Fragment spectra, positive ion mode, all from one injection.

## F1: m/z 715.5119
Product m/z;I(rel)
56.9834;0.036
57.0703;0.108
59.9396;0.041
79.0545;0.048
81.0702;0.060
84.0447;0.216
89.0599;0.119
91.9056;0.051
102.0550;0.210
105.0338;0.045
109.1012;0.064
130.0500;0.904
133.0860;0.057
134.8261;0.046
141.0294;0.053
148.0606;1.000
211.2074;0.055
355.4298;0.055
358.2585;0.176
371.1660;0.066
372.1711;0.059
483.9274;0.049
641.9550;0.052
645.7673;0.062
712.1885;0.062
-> Small ions: 148.0606 C5H10NO4+, 141.0294 C5H5N2O3+, 133.0860 C6H13O3+, 130.0500 C5H8NO3+, 109.1012 C8H13+, 102.0550 C4H8NO2+, 89.0599 C4H9O2+, 84.0447 C4H6NO+, 81.0702 C6H9+, 57.0703 C4H9+. Possible markers: 84.0447 (glutamate or glutamine fragment). No confident formula. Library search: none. Eluted at 5.3 min.

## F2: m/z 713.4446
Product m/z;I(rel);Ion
87.0441;0.035;
89.0600;0.082;C4H9O2+
97.1009;0.037;
100.8667;0.034;
105.0338;0.048;C7H5O+
132.8768;0.035;
163.0754;0.062;C10H11O2+
212.2390;0.036;
281.9154;0.040;
365.1362;1.000;
366.1384;0.050;
371.1628;0.878;
489.2191;0.038;
495.2930;0.046;C25H44NaO8+
599.4002;0.045;C29H59O12+
713.4459;0.185;C36H66NaO12+ precursor
-> [M+Na]+ of C36H66O12; best candidate, uncertain: Octoxynol-11, CC(C)(C)CC(C)(C)c1ccc(OCCOCCOCCOCCOCCOCCOCCOCCOCCOCCOCCO)cc1. Likely class: Benzene and substituted derivatives. Another ion of the same compound would help confirm this. Eluted at 5.4 min.

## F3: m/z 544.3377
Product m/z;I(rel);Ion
55.0548;0.035;
57.0340;0.049;C3H5O+
57.0704;0.064;C4H9+
67.0547;0.041;C5H7+
69.0703;0.061;C5H9+
71.0859;0.070;C5H11+
73.0287;0.028;
81.0701;0.064;C6H9+
83.0857;0.073;C6H11+
86.0965;0.328;C5H12N+
89.0598;0.107;
95.0855;0.115;C7H11+
97.1013;0.058;C7H13+
104.1072;0.028;
105.0335;0.078;C7H5O+
109.1012;0.065;C8H13+
121.1011;0.038;
133.0862;0.052;
135.1169;0.047;C10H15+
146.9819;1.000;C2H5NaO4P+
163.0753;0.042;C10H11O2+
184.0736;0.039;
197.0125;0.051;
339.2899;0.340;C21H39O3+
361.2713;0.036;
485.2643;0.412;C23H43NaO7P+
503.1369;0.063;
544.3359;0.160;C26H52NNaO7P+ precursor
-> Probably LPC 18:1, C26H52NO7P, as [M+Na]+. Eluted at 5.4 min.

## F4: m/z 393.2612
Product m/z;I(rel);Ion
51.9231;0.028;
57.0705;0.079;C4H9+
69.0703;0.077;C5H9+
71.0859;0.073;C5H11+
73.9512;0.035;
81.0701;0.080;C6H9+
83.0860;0.047;C6H11+
91.9051;0.042;
95.0858;0.084;C7H11+
97.1015;0.043;C7H13+
98.9845;0.082;
107.0855;0.056;C8H11+
109.1016;0.054;C8H13+
111.1170;0.044;C8H15+
114.9195;0.035;
135.1173;0.040;C10H15+
155.0103;0.125;
157.1011;0.063;C12H13+
173.1333;0.043;C13H17+
182.8737;0.039;
319.1835;0.052;
329.0828;0.040;
332.8419;0.042;
393.2613;1.000;C21H38NaO5+ precursor
-> Best ion formula, uncertain: C21H38NaO5+. Another ion of the same compound would help confirm this. Eluted at 6.8 min.

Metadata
Source: Homo sapiens
Instrument: Q Exactive
Treatment: bacteriophage therapy with antibiotics
Extract: methanol-water (4:1)
Clinical group: Staphylococcus aureus device infection
Material: saliva swab
Method: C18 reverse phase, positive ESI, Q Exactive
Time: day 34
Title: Bacteriophage
